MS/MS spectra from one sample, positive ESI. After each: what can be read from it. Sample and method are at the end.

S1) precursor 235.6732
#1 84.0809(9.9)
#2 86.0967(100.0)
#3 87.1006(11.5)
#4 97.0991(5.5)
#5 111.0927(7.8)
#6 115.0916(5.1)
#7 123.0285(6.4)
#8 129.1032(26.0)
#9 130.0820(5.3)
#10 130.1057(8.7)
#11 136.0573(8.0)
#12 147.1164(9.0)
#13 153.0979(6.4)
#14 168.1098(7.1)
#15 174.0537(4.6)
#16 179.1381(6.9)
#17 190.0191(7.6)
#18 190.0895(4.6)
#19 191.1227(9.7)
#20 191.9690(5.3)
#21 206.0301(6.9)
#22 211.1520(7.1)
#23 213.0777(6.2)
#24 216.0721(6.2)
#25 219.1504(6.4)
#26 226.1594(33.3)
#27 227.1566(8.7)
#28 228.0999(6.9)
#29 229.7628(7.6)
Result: Formula: undetermined. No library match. Retention 1.9 min.

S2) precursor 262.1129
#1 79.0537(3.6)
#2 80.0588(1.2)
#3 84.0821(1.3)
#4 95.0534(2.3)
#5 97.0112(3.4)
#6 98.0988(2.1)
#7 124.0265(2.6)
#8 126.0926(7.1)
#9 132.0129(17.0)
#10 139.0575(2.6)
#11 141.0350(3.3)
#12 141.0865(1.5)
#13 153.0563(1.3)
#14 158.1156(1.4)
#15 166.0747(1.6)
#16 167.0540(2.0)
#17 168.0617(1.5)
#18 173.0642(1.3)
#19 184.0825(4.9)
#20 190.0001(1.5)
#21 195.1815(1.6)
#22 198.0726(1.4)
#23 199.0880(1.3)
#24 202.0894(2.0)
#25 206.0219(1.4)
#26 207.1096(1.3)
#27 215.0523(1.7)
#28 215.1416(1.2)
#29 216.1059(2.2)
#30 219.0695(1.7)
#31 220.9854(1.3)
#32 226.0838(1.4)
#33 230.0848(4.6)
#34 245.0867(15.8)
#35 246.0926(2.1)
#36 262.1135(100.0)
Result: Losses from the precursor: NH3 to 245.0867. Low-mass fragments fit 84.0821 C5H10N+. Ranked ion formulas (unconfirmed): C11H20NO4S+ (64% of fragment height). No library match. Retention 2.0 min.

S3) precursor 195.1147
#1 76.0418(2.7)
#2 103.0533(1.1)
#3 108.0467(2.3)
#4 121.0727(2.0)
#5 122.0862(3.6)
#6 123.0922(9.7) [C7H11N2+ (loss of C3H4O2)]
#7 135.0040(1.5)
#8 135.0468(3.2)
#9 135.0921(0.8)
#10 138.0144(1.5)
#11 146.9960(1.1)
#12 149.1074(22.6) [C9H13N2+ (loss of CH2O2)]
#13 150.1140(1.5)
#14 153.0649(1.6)
#15 154.9704(1.4)
#16 156.0232(1.8)
#17 163.0632(2.0)
#18 167.1175(1.8)
#19 170.9629(1.3)
#20 173.0863(2.1)
#21 176.0807(1.6)
#22 176.0965(1.3)
#23 177.0806(1.8)
#24 177.1053(14.2)
#25 178.1061(4.9)
#26 188.9340(1.4)
#27 195.1143(100.0) [C10H15N2O2+ precursor]
Result: Ion formula probably C10H15N2O2+. The call may need more than this one scan. Retention 2.0 min.

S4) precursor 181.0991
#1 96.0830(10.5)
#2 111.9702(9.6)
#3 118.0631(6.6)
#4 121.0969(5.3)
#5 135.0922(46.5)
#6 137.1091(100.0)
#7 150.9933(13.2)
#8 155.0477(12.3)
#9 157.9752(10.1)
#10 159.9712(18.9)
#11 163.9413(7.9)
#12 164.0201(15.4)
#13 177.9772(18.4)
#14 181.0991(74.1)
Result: Losses from the precursor: CO2 to 137.1091. Low-mass fragments fit 137.1091 C8H13N2+. Ranked ion formulas (unconfirmed): C9H13N2O2+ (31% of fragment height). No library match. Retention 2.0 min.

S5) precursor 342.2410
#1 86.0965(18.3) [C5H12N+]
#2 97.0288(6.9) [C5H5O2+]
#3 107.0510(7.3) [C7H7O+]
#4 122.0253(6.0) [C6H4NO2+]
#5 130.9630(6.5)
#6 135.1204(7.1)
#7 138.0009(7.5)
#8 138.1001(6.2)
#9 141.0738(9.7)
#10 156.1603(6.5)
#11 161.0996(6.5)
#12 180.1611(6.7)
#13 183.0801(7.1)
#14 183.1521(21.8) [C10H19N2O+ (loss of C7H13NO3)]
#15 185.1691(6.9)
#16 188.0243(7.1)
#17 191.0589(6.0)
#18 193.0361(8.2)
#19 198.1159(6.2)
#20 211.1489(11.9) [C16H19+ (loss of CH13N3O4)]
#21 213.1594(7.3)
#22 229.1552(68.8) [C11H21N2O3+ (loss of C6H11NO)]
#23 230.1588(21.6)
#24 231.1638(13.6) [C15H21NO+•]
#25 238.1371(6.2)
#26 255.0827(7.1)
#27 279.1241(7.1)
#28 282.1005(6.0)
#29 305.0673(6.7)
#30 320.2168(8.2)
#31 325.2197(7.1)
#32 327.1458(6.7)
#33 331.6505(7.3)
#34 332.1426(7.5)
#35 334.6523(8.8)
#36 342.2431(100.0) [C17H32N3O4+ precursor]
Result: [M+H]+ of C17H31N3O4; a weak lead is diprotin A, CCC(C)C(N)C(=O)N1CCCC1C(=O)NC(C(=O)O)C(C)CC or something close to it. Retention 2.0 min.
Structure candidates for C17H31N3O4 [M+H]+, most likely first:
  diprotin A, CCC(C)C(N)C(=O)N1CCCC1C(=O)NC(C(=O)O)C(C)CC 0.45
  Leu-Pro-Ile, CCC(C)C(NC(=O)C1CCCN1C(=O)C(N)CC(C)C)C(=O)O 0.08
  Ile-Pro-Leu, CCC(C)C(N)C(=O)N1CCCC1C(=O)NC(CC(C)C)C(=O)O 0.05
  none of these 0.42

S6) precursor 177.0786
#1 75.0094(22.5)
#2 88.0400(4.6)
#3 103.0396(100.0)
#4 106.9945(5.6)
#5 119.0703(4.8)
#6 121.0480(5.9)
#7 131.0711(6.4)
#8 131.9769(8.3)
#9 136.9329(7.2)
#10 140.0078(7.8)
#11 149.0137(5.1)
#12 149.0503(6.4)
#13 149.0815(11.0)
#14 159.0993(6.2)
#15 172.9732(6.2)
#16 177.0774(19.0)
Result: Low-mass fragments fit 75.0094 C2H3O3+. Formula: undetermined. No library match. Retention 2.0 min.

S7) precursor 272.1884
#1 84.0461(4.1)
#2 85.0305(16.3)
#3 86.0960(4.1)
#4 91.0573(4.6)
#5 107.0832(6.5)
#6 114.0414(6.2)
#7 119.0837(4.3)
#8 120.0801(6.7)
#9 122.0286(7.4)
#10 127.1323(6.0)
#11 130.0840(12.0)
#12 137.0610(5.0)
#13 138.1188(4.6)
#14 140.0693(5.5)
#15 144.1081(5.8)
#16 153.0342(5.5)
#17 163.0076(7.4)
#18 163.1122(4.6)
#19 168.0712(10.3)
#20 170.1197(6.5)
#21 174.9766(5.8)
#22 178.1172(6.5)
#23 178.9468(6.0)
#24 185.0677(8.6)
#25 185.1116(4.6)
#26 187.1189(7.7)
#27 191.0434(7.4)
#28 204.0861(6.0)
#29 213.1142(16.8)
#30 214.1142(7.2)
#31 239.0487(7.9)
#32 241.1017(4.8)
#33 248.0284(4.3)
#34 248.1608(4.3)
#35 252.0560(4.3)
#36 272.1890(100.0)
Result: Losses from the precursor: C3H9N to 213.1142. Low-mass fragments fit 170.1197 C9H16NO2+, 86.0960 C5H12N+, 84.0461 C4H6NO+. Possible markers: 86.0960 (leucine or isoleucine immonium), 84.0461 (glutamate or glutamine fragment). Formula: undetermined. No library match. Retention 2.0 min.

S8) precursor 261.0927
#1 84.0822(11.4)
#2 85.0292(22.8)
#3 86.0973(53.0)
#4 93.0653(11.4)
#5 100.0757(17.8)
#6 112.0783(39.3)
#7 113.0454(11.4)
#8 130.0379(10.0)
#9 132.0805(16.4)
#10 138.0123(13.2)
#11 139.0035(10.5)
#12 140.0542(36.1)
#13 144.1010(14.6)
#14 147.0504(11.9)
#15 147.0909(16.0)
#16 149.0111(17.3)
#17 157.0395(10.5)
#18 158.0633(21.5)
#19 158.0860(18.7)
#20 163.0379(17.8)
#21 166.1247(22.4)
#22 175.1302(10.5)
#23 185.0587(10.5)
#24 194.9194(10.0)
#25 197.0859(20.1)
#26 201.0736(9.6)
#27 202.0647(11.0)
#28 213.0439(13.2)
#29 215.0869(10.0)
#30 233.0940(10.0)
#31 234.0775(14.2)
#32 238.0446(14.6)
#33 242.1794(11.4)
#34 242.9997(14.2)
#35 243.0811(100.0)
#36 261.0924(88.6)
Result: Losses from the precursor: CH2O2 to 215.0869. Low-mass fragments fit 166.1247 C10H16NO+, 86.0973 C5H12N+, 85.0292 C4H5O2+, 84.0822 C5H10N+. Possible markers: 86.0973 (leucine or isoleucine immonium). Formula: undetermined. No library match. Retention 2.0 min.

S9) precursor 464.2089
#1 76.0227(4.6) [C2H6NS+]
#2 80.0544(1.3)
#3 84.0438(1.6)
#4 86.0967(4.5) [C5H12N+]
#5 93.0729(1.3)
#6 106.0548(1.3)
#7 120.0789(1.4)
#8 130.0515(2.4)
#9 139.1135(30.3) [C9H15O+]
#10 140.1156(1.5)
#11 151.0537(1.6)
#12 160.0072(1.3)
#13 162.0247(11.9) [C8H6N2S+•]
#14 179.0260(1.8)
#15 179.0517(25.3) [C13H7O+]
#16 180.0537(4.1)
#17 181.0445(1.7)
#18 183.0533(1.3)
#19 201.1072(1.3)
#20 215.0535(1.8)
#21 233.0600(6.5)
#22 245.0658(1.9)
#23 251.1565(1.5)
#24 308.0933(100.0) [C10H18N3O6S+ (loss of C9H16O2)]
#25 309.0600(1.4)
#26 309.0977(14.0)
#27 310.0930(3.0)
#28 317.1553(2.5)
#29 318.1619(1.6)
#30 389.1697(1.4)
#31 418.2582(1.4)
#32 446.1978(15.3) [C19H32N3O7S+ (loss of H2O)]
#33 447.1985(3.1)
#34 448.1969(1.5)
#35 448.8820(1.3)
#36 462.2907(3.0)
Result: [M+H]+ of C19H33N3O8S; probably 4-hydroxynonenal glutathione, CCCCCC(O)C(CC=O)SCC(NC(=O)CCC(N)C(=O)O)C(=O)NCC(=O)O or a near isomer. Class: Carboxylic acids and derivatives. Retention 2.1 min.
Structure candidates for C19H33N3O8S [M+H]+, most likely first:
  GSHNA, CCCCCC1OC(O)CC1SCC(NC(=O)CCC(N)C(=O)O)C(=O)NCC(=O)O 0.30
  4-hydroxynonenal glutathione, CCCCCC(O)C(CC=O)SCC(NC(=O)CCC(N)C(=O)O)C(=O)NCC(=O)O 0.24
  none of these 0.46

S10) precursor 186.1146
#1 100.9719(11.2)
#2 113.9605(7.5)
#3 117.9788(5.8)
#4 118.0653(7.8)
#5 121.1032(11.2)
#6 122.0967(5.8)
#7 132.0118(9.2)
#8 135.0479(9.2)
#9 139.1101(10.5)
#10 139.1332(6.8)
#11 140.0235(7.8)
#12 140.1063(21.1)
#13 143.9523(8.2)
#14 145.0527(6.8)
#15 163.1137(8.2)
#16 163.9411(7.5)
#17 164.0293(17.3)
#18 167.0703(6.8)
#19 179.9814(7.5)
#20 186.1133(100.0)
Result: Ion formula probably C9H16NO3+. This scan alone may not settle the call. Retention 2.1 min.

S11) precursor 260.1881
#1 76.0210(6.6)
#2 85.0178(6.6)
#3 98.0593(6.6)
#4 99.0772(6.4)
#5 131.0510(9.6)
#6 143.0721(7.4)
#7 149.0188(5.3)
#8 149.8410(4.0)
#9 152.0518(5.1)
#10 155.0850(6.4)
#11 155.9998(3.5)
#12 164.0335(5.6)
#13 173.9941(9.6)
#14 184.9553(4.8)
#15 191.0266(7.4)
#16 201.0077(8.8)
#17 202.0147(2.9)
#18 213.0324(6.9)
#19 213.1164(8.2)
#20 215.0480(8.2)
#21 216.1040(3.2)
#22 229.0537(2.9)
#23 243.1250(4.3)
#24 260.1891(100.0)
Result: Ion formula probably C13H26NO4+. This scan alone may not settle the call. Retention 2.1 min.

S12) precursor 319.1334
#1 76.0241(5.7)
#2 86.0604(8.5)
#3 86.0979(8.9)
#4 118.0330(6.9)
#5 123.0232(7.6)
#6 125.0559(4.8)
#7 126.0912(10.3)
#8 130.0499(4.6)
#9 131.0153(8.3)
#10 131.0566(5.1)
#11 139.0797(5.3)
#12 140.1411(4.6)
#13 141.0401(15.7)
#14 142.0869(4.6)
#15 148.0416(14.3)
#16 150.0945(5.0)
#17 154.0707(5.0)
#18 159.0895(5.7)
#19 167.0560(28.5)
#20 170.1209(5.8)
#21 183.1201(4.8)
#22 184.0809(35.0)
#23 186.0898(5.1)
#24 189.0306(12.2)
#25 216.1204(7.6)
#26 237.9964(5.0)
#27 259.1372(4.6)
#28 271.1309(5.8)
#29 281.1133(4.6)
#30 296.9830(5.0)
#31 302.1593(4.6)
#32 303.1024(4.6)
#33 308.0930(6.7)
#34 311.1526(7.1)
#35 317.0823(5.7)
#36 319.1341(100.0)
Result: Losses from the precursor: CH4S to 271.1309. Low-mass fragments fit 86.0979 C5H12N+, 86.0604 C4H8NO+. Possible markers: 86.0979 (leucine or isoleucine immonium). Formula: undetermined. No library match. Retention 2.1 min.

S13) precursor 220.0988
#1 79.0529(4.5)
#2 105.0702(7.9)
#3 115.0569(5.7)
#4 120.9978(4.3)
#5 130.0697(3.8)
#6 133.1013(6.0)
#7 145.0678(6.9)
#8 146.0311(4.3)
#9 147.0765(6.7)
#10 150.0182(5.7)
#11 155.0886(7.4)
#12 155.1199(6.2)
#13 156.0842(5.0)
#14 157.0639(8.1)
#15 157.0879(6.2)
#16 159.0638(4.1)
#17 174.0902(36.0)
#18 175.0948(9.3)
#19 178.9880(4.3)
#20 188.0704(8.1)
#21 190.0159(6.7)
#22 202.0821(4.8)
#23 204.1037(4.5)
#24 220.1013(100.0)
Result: Losses from the precursor: CH2O2 + H2O to 156.0842, C2H5NO2 to 145.0678. Low-mass fragments fit 155.1199 C8H15N2O+, 105.0702 C8H9+. Formula: undetermined. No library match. Retention 2.1 min.

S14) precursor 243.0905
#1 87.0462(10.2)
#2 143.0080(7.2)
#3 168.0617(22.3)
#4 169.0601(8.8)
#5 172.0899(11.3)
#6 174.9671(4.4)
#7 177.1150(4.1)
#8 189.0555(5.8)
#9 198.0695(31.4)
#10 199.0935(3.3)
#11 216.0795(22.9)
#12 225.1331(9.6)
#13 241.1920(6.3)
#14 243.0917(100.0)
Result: Composition C12H11N4O2+; not identified further. This scan alone may not settle the call. Retention 2.2 min.

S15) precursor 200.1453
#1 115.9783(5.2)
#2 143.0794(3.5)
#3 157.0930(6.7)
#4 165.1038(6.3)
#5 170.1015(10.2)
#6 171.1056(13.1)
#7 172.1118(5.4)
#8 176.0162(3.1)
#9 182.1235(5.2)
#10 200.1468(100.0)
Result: Composition C14H18N+; not identified further. This scan alone may not settle the call. Retention 2.2 min.

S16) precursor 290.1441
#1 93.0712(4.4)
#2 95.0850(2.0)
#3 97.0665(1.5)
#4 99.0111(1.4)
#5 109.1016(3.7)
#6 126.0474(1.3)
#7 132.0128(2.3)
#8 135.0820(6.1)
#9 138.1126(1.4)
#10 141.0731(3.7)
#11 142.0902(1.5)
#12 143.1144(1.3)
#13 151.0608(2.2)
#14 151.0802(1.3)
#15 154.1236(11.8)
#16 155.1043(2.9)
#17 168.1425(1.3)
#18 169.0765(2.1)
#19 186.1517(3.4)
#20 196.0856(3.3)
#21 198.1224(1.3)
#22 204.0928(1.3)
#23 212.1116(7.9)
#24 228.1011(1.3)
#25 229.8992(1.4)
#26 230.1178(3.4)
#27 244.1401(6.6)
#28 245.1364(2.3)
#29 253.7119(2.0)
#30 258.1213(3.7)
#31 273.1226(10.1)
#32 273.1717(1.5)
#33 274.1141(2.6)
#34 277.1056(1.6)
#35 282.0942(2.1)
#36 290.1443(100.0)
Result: Ion formula probably C13H24NO4S+. This scan alone may not settle the call. Retention 2.3 min.

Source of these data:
Organism: Mus musculus
Instrument: maXis
Preparation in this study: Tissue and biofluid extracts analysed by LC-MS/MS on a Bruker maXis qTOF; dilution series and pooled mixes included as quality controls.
Material: brain
Treatment: poly I:C, Streptococcus
Dataset: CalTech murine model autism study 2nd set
